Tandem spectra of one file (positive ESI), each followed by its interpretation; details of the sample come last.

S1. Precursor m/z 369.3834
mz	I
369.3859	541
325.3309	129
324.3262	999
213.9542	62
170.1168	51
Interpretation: Likely formula C23H48N2O ([M+H]+, ion C23H49N2O+). tR 2.3 min.
Chance of each structure for C23H48N2O [M+H]+: Stearamidopropyl dimethylamine, CCCCCCCCCCCCCCCCCC(=O)NCCCN(C)C, p=0.41; N-[3-(dimethylamino)propyl]-16-methylheptadecanamide, CC(C)CCCCCCCCCCCCCCC(=O)NCCCN(C)C, p=0.26; N-[1-(dimethylamino)propan-2-yl]octadecanamide, CCCCCCCCCCCCCCCCCC(=O)NC(C)CN(C)C, p=0.04; something else, p=0.29
Assigned peaks: m/z 324.3262 C21H42NO+ (C2H7N lost); m/z 369.3859 C23H49N2O+ (precursor)

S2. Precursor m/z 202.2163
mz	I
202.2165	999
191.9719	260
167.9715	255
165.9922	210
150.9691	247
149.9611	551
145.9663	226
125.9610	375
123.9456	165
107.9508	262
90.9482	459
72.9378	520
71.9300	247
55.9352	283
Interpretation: Ion formula probably C12H28NO+. Much of the strong signal is not assigned to this ion. tR 2.2 min.

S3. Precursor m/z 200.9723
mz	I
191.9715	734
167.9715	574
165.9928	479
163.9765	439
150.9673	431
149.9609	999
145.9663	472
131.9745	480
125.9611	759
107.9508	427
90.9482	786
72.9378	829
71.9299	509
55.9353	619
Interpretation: Reads as inorganic or metal-containing ion. tR 2.1 min.

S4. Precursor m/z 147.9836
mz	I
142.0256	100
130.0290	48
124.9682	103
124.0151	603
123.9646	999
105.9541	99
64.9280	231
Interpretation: Reads as inorganic or metal-containing ion. tR 2.2 min.

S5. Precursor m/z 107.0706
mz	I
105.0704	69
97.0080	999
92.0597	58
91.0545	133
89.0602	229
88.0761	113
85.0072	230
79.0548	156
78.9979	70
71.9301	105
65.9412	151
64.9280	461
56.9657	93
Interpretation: Likely formula C4H10O3 ([M+H]+, ion C4H11O3+). Much of the strong signal is not assigned to this ion. tR 2.1 min.

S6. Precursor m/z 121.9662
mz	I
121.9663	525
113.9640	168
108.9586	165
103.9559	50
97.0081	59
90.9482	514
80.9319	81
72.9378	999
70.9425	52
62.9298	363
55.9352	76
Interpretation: Reads as inorganic or metal-containing ion. tR 2.1 min.

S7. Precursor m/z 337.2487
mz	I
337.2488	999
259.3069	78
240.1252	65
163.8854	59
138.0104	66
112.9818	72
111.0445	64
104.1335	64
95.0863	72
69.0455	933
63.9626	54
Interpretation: Formula candidates: C19H33N2O3+ 0.50. If right, neutral C19H32N2O3, [M+H]+. If C19H33N2O3+: main product ions: 111.0445 C6H7O2+, 95.0863 C7H11+, 69.0455 C3H5N2+. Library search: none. tR 2.2 min.

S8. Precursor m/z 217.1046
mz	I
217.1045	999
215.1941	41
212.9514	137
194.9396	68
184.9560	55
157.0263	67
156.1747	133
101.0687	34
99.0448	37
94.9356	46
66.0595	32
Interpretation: No confident formula. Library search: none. tR 2.2 min.

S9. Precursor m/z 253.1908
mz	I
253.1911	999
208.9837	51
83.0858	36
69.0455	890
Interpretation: Ion formula probably C14H25N2O2+. tR 2.2 min.
Chance of each structure for C14H24N2O2 [M+H]+: 11-imidazol-1-ylundecanoic acid, O=C(O)CCCCCCCCCCn1ccnc1, p=0.11; something else, p=0.89
Assigned peaks: m/z 69.0455 C3H5N2+; m/z 83.0858 C6H11+; m/z 253.1911 C14H25N2O2+ (precursor)

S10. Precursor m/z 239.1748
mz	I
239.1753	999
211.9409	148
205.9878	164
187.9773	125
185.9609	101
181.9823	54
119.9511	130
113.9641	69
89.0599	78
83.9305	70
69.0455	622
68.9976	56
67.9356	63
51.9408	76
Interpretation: Likely formula C13H22N2O2 ([M+H]+, ion C13H23N2O2+). tR 2.1 min.

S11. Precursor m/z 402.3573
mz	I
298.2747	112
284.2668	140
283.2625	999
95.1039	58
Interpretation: Ion formula probably C23H48NO4+. tR 2.3 min.
Chance of each structure: 12-(oxan-2-yloxy)octadecanoic acid, CCCCCCC(CCCCCCCCCCC(=O)O)OC1CCCCO1 as [M+NH4]+, p=0.05; 2-hexadecanoyloxyethyl-bis(2-hydroxyethyl)-methylazanium, CCCCCCCCCCCCCCCC(=O)OCC[N+](C)(CCO)CCO as [M]+, p=0.05; CCCCCCCCCCCCCCCC(=O)OCCN(C)CCOCCO as [M+H]+ (in silico), p=0.03; something else, p=0.87
Assigned peaks: m/z 283.2625 C18H35O2+; m/z 298.2747 C18H36NO2+

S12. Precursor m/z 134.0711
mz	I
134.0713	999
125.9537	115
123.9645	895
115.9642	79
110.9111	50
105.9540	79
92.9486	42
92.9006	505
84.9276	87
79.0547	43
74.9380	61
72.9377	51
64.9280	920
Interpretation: Composition C7H8N3+; not identified further. Much of the strong signal is not assigned to this ion. tR 2.0 min.

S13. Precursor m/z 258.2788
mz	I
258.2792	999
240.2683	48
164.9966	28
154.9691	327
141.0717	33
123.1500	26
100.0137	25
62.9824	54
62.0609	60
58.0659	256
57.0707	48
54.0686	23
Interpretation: Likely formula C16H35NO ([M+H]+, ion C16H36NO+). tR 2.3 min.

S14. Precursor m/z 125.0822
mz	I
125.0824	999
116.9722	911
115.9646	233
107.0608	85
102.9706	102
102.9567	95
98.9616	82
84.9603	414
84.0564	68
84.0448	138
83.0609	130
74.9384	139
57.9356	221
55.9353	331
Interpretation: Ion formula probably C5H9N4+. tR 2.4 min.

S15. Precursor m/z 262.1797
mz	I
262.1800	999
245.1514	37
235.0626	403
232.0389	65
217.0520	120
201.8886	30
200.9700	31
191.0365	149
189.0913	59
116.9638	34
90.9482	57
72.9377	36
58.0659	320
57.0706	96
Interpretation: Ion formula probably C16H24NO2+. tR 2.1 min.

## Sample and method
Species named by the depositors: Rattus norvegicus
Mass spectrometer: Q Exactive
Preparation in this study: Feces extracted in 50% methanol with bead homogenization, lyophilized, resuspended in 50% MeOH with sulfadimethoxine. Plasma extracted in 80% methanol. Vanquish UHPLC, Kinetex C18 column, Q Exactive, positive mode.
Method: wash method
Dataset: ONR Primary - Stool and Plasma
